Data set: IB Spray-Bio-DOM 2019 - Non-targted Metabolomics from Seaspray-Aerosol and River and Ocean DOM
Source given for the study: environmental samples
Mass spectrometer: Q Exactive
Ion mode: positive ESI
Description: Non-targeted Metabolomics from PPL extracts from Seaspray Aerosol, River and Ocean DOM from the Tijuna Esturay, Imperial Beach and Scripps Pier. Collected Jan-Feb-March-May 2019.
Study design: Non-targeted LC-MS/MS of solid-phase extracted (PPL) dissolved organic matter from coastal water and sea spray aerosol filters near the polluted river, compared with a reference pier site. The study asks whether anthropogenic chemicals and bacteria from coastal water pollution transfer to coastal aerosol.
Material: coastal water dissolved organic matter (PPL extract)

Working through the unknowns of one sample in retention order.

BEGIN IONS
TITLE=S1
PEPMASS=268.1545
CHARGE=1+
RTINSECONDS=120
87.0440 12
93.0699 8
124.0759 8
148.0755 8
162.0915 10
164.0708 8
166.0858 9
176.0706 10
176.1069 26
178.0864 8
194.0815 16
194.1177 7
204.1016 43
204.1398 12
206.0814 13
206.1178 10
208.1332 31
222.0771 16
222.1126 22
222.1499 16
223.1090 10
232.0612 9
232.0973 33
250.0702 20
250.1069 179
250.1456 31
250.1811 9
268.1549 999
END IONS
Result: Composition C14H22NO4+; not identified further.

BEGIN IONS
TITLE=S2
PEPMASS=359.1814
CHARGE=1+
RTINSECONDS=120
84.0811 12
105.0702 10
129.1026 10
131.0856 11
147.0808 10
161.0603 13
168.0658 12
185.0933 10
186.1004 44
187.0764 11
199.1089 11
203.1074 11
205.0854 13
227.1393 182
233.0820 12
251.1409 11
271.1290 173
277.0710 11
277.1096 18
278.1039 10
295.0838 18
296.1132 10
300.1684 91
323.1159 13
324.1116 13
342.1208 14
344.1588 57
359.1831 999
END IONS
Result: Ion formula probably C16H27N2O7+. This scan alone may not settle the call. (p = 0.73).
Peak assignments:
- 359.1831 precursor
- 344.1588 C15H24N2O7+•
- 300.1684 C14H24N2O5+•
- 296.1132 C14H18NO6+
- 271.1290 C12H19N2O5+
- 227.1393 C11H19N2O3+
- 203.1074 C13H15O2+
- 187.0764 C12H11O2+
- 168.0658 C8H10NO3+
- 161.0603 C10H9O2+
- 147.0808 C10H11O+
- 131.0856 C10H11+
- 129.1026 C6H13N2O+
- 105.0702 C8H9+
- 84.0811 C5H10N+

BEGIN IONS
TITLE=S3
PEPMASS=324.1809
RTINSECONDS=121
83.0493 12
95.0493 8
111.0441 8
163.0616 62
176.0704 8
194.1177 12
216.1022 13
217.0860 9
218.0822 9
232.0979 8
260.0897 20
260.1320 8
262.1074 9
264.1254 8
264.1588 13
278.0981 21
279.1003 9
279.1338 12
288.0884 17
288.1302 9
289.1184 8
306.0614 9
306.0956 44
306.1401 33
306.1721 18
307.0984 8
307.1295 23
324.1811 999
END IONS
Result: Neutral losses: C2H4O2 to 264.1588. Small ions: 111.0441 C6H7O2+, 95.0493 C6H7O+, 83.0493 C5H7O+. No formula scored well. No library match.

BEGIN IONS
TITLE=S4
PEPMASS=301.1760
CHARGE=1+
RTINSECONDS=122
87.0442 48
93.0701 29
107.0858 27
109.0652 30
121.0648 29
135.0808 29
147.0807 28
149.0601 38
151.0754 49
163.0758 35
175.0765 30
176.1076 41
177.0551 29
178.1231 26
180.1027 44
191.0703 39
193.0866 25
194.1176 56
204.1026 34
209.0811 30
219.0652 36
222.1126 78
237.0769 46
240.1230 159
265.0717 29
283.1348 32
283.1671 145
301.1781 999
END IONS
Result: Small ions: 151.0754 C9H11O2+, 135.0808 C9H11O+, 121.0648 C8H9O+, 109.0652 C7H9O+, 107.0858 C8H11+, 93.0701 C7H9+, 87.0442 C4H7O2+. No formula scored well. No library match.

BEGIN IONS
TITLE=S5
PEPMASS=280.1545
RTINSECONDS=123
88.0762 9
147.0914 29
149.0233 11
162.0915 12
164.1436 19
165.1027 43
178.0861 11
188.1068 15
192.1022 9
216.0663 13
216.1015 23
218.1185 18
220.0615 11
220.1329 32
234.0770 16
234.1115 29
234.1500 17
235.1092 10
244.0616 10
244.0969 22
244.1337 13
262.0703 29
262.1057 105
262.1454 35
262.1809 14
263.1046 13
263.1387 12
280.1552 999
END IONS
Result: Ion formula probably C15H22NO4+.

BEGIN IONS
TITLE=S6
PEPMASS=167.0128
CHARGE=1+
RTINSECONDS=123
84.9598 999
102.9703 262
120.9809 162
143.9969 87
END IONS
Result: Likely inorganic or metal-containing ion. (p = 0.80)

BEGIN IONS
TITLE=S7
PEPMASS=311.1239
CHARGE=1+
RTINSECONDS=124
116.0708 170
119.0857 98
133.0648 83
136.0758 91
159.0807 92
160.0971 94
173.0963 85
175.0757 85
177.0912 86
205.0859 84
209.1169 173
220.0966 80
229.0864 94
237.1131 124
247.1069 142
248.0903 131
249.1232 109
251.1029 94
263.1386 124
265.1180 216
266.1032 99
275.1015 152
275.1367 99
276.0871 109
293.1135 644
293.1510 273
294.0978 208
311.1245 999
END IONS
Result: C14H19N2O6+; most likely C14H18N2O6 as [M+H]+. No structure assigned. (p = 0.74).
Chance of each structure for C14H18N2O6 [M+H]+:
- NC(=O)CCC(NC(Cc1ccc(O)cc1)C(=O)O)C(=O)O (0.20)
- O=C(O)CCCCN=CC=C1C=C(C(=O)O)NC(C(=O)O)C1 (0.11)
- Glutamyltyrosine, NC(CCC(=O)NC(Cc1ccc(O)cc1)C(=O)O)C(=O)O (0.03)
- not listed (0.66)
Peak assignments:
- 311.1245 precursor
- 294.0978 C14H16NO6+
- 293.1135 C14H17N2O5+
- 276.0871 C14H14NO5+
- 266.1032 C13H16NO5+
- 265.1180 C13H17N2O4+
- 251.1029 C12H15N2O4+
- 249.1232 C13H17N2O3+
- 247.1069 C13H15N2O3+
- 237.1131 C13H17O4+
- 220.0966 C12H14NO3+
- 209.1169 C12H17O3+
- 205.0859 C12H13O3+
- 177.0912 C11H13O2+
- 175.0757 C11H11O2+
- 173.0963 C12H13O+
- 160.0971 C7H14NO3+
- 159.0807 C11H11O+
- 136.0758 C8H10NO+
- 133.0648 C9H9O+
- 119.0857 C9H11+
- 116.0708 C5H10NO2+

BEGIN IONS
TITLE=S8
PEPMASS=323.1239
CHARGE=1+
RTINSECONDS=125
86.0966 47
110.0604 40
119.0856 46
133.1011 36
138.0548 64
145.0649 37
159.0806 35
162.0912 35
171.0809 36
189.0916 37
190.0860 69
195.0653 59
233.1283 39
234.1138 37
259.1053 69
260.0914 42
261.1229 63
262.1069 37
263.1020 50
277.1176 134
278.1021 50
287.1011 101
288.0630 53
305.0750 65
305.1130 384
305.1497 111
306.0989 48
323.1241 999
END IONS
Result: Ion formula probably C15H19N2O6+. (p = 0.79).
Peak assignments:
- 323.1241 precursor
- 305.1130 C15H17N2O5+
- 278.1021 C14H16NO5+
- 277.1176 C14H17N2O4+
- 263.1020 C13H15N2O4+
- 262.1069 C14H16NO4+
- 261.1229 C14H17N2O3+
- 260.0914 C14H14NO4+
- 259.1053 C11H17NO6+•
- 233.1283 C13H17N2O2+
- 195.0653 C10H11O4+
- 190.0860 C11H12NO2+
- 189.0916 C12H13O2+
- 171.0809 C12H11O+
- 162.0912 C10H12NO+
- 159.0806 C11H11O+
- 145.0649 C10H9O+
- 138.0548 C7H8NO2+
- 133.1011 C10H13+
- 119.0856 C9H11+
- 110.0604 C6H8NO+
- 86.0966 C5H12N+

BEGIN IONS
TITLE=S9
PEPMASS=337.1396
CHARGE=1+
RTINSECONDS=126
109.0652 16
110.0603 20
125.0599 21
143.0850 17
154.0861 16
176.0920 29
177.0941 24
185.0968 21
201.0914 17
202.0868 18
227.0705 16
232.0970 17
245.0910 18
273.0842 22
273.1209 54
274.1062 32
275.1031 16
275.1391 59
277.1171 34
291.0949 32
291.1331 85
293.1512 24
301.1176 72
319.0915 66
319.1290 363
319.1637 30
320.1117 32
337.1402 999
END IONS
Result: Ion formula probably C16H21N2O6+. (p = 0.85).
Peak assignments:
- 337.1402 precursor
- 319.1290 C16H19N2O5+
- 301.1176 C16H17N2O4+
- 275.1391 C15H19N2O3+
- 275.1031 C14H15N2O4+
- 273.1209 C12H19NO6+•
- 232.0970 C13H14NO3+
- 227.0705 C14H11O3+
- 202.0868 C12H12NO2+
- 201.0914 C13H13O2+
- 185.0968 C13H13O+
- 176.0920 C7H14NO4+
- 154.0861 C8H12NO2+
- 143.0850 C11H11+
- 125.0599 C7H9O2+
- 110.0603 C6H8NO+
- 109.0652 C7H9O+

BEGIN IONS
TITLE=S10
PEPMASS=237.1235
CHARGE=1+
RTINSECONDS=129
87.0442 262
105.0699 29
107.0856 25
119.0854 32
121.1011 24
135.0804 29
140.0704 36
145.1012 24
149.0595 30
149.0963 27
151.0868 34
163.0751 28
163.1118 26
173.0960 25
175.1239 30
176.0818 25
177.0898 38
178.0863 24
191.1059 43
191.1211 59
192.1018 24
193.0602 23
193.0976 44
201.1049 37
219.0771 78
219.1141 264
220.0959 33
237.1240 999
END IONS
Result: Composition C12H17N2O3+; not identified further. (p = 0.99).
Peak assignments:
- 237.1240 precursor
- 193.0976 C10H13N2O2+
- 193.0602 C9H9N2O3+
- 192.1018 C11H14NO2+
- 178.0863 C10H12NO2+
- 175.1239 C11H15N2+
- 163.1118 C11H15O+
- 163.0751 C10H11O2+
- 151.0868 C8H11N2O+
- 149.0963 C10H13O+
- 149.0595 C9H9O2+
- 145.1012 C11H13+
- 140.0704 C7H10NO2+
- 135.0804 C9H11O+
- 121.1011 C9H13+
- 119.0854 C9H11+
- 107.0856 C8H11+
- 105.0699 C8H9+
- 87.0442 C4H7O2+

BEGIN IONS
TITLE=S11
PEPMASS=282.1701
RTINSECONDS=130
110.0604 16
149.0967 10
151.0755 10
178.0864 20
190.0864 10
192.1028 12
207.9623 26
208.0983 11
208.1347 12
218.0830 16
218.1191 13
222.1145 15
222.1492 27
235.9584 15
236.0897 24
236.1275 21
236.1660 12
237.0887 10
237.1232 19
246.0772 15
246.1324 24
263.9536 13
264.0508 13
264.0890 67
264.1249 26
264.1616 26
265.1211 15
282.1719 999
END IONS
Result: Ion formula probably C15H24NO4+.

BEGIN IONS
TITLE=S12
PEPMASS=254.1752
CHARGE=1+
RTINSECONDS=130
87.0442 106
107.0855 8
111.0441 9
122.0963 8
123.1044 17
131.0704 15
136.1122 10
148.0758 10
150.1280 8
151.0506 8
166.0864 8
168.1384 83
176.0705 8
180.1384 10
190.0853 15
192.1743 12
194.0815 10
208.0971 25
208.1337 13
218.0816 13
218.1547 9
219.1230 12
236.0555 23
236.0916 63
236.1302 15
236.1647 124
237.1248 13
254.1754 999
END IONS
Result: Ion formula probably C14H24NO3+. (p = 0.89).
Peak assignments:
- 254.1754 precursor
- 236.1647 C14H22NO2+
- 218.1547 C14H20NO+
- 208.1337 C12H18NO2+
- 192.1743 C13H22N+
- 180.1384 C11H18NO+
- 168.1384 C10H18NO+
- 166.0864 C9H12NO2+
- 150.1280 C10H16N+
- 136.1122 C9H14N+
- 131.0704 C6H11O3+
- 122.0963 C8H12N+
- 111.0441 C6H7O2+
- 107.0855 C8H11+
- 87.0442 C4H7O2+

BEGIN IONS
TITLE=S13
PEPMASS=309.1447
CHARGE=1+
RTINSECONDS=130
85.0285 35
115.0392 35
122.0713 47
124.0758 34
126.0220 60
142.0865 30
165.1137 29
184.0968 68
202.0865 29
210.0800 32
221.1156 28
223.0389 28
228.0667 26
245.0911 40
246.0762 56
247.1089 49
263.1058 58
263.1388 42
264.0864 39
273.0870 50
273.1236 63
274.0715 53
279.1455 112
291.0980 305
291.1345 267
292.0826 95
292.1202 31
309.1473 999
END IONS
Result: Neutral losses: H2O to 291.1345, 2 H2O to 273.1236, C2H7N to 264.0864, CH2O2 to 263.1388. Small ions: 165.1137 C8H13N4+, 142.0865 C7H12NO2+, 124.0758 C7H10NO+, 122.0713 C6H8N3+, 115.0392 C5H7O3+, 85.0285 C4H5O2+. No formula scored well. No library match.

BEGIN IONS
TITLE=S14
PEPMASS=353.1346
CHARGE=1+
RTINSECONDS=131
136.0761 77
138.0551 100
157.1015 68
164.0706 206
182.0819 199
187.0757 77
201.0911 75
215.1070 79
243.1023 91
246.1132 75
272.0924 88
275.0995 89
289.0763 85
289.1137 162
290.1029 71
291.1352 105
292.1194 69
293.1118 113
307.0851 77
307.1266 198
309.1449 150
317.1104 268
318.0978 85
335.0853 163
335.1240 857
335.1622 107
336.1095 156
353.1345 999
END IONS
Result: Ion formula probably C16H21N2O7+. (p = 0.60).
Peak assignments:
- 353.1345 precursor
- 335.1240 C16H19N2O6+
- 318.0978 C16H16NO6+
- 309.1449 C15H21N2O5+
- 290.1029 C15H16NO5+
- 275.0995 C11H17NO7+•
- 272.0924 C15H14NO4+
- 246.1132 C14H16NO3+
- 243.1023 C15H15O3+
- 215.1070 C14H15O2+
- 201.0911 C13H13O2+
- 187.0757 C12H11O2+
- 182.0819 C9H12NO3+
- 164.0706 C9H10NO2+
- 157.1015 C12H13+
- 138.0551 C7H8NO2+
- 136.0761 C8H10NO+

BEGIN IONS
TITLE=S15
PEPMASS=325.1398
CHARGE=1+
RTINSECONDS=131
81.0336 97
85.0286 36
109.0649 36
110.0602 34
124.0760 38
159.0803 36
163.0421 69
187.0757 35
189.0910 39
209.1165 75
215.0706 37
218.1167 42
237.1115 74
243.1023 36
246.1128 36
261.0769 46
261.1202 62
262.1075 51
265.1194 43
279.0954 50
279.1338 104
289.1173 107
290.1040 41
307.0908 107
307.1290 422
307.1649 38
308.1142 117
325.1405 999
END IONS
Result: C15H21N2O6+; most likely C15H20N2O6 as [M+H]+. No structure assigned. (p = 0.71).
Peak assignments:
- 325.1405 precursor
- 307.1290 C15H19N2O5+
- 279.1338 C14H19N2O4+
- 265.1194 C13H17N2O4+
- 262.1075 C14H16NO4+
- 261.0769 C14H13O5+
- 246.1128 C14H16NO3+
- 237.1115 C13H17O4+
- 215.0706 C13H11O3+
- 209.1165 C12H17O3+
- 189.0910 C12H13O2+
- 187.0757 C12H11O2+
- 159.0803 C11H11O+
- 124.0760 C7H10NO+
- 110.0602 C6H8NO+
- 109.0649 C7H9O+
- 85.0286 C4H5O2+
- 81.0336 C5H5O+

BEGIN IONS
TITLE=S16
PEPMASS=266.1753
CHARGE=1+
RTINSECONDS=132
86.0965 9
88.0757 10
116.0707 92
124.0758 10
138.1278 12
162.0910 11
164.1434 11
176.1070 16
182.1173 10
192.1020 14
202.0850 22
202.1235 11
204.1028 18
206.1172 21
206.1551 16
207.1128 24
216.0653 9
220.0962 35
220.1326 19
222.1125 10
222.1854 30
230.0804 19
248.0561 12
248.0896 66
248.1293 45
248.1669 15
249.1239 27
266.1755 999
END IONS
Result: Ion formula probably C15H24NO3+. (p = 0.75).
Peak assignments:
- 266.1755 precursor
- 222.1854 C14H24NO+
- 222.1125 C12H16NO3+
- 220.1326 C13H18NO2+
- 206.1551 C13H20NO+
- 206.1172 C12H16NO2+
- 204.1028 C12H14NO2+
- 202.1235 C13H16NO+
- 192.1020 C11H14NO2+
- 182.1173 C10H16NO2+
- 176.1070 C11H14NO+
- 164.1434 C11H18N+
- 162.0910 C10H12NO+
- 138.1278 C9H16N+
- 124.0758 C7H10NO+
- 116.0707 C5H10NO2+
- 88.0757 C4H10NO+
- 86.0965 C5H12N+

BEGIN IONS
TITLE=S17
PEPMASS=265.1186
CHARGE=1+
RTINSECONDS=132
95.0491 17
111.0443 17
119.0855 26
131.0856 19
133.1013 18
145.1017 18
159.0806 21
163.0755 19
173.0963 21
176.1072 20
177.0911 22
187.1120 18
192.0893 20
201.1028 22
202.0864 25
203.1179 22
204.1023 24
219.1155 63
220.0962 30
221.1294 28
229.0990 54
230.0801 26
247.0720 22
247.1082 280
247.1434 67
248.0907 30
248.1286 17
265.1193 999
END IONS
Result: Ion formula probably C13H17N2O4+. (p = 0.75).
Peak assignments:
- 265.1193 precursor
- 247.1082 C13H15N2O3+
- 221.1294 C12H17N2O2+
- 220.0962 C12H14NO3+
- 204.1023 C12H14NO2+
- 203.1179 C12H15N2O+
- 202.0864 C12H12NO2+
- 201.1028 C12H13N2O+
- 177.0911 C11H13O2+
- 176.1072 C11H14NO+
- 173.0963 C12H13O+
- 163.0755 C10H11O2+
- 159.0806 C11H11O+
- 145.1017 C11H13+
- 133.1013 C10H13+
- 131.0856 C10H11+
- 119.0855 C9H11+
- 111.0443 C6H7O2+
- 95.0491 C6H7O+

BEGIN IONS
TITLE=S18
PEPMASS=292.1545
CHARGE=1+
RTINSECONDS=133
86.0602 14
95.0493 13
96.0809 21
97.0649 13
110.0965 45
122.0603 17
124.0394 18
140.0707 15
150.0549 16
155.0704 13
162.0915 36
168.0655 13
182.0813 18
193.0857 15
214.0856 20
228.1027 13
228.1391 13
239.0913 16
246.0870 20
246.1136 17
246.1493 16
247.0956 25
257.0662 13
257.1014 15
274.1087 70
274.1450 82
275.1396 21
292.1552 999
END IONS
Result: Composition C16H22NO4+; not identified further. (p = 0.99).
Peak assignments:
- 292.1552 precursor
- 246.1493 C15H20NO2+
- 246.1136 C14H16NO3+
- 228.1391 C15H18NO+
- 228.1027 C14H14NO2+
- 214.0856 C13H12NO2+
- 193.0857 C11H13O3+
- 182.0813 C9H12NO3+
- 168.0655 C8H10NO3+
- 162.0915 C10H12NO+
- 155.0704 C8H11O3+
- 150.0549 C8H8NO2+
- 140.0707 C7H10NO2+
- 124.0394 C6H6NO2+
- 122.0603 C7H8NO+
- 110.0965 C7H12N+
- 97.0649 C6H9O+
- 96.0809 C6H10N+
- 95.0493 C6H7O+
- 86.0602 C4H8NO+

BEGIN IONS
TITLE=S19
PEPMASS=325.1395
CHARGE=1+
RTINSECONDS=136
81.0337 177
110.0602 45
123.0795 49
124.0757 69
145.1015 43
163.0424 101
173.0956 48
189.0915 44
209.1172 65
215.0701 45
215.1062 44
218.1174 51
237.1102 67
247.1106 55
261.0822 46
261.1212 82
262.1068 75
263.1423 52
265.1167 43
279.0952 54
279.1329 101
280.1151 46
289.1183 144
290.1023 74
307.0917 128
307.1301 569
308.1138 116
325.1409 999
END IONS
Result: C15H21N2O6+; most likely C15H20N2O6 as [M+H]+. No structure assigned. (p = 0.73).
Peak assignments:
- 325.1409 precursor
- 308.1138 C15H18NO6+
- 307.1301 C15H19N2O5+
- 290.1023 C15H16NO5+
- 289.1183 C15H17N2O4+
- 262.1068 C14H16NO4+
- 218.1174 C13H16NO2+
- 215.1062 C14H15O2+
- 215.0701 C13H11O3+
- 209.1172 C12H17O3+
- 189.0915 C12H13O2+
- 173.0956 C12H13O+
- 145.1015 C11H13+
- 124.0757 C7H10NO+
- 110.0602 C6H8NO+
- 81.0337 C5H5O+
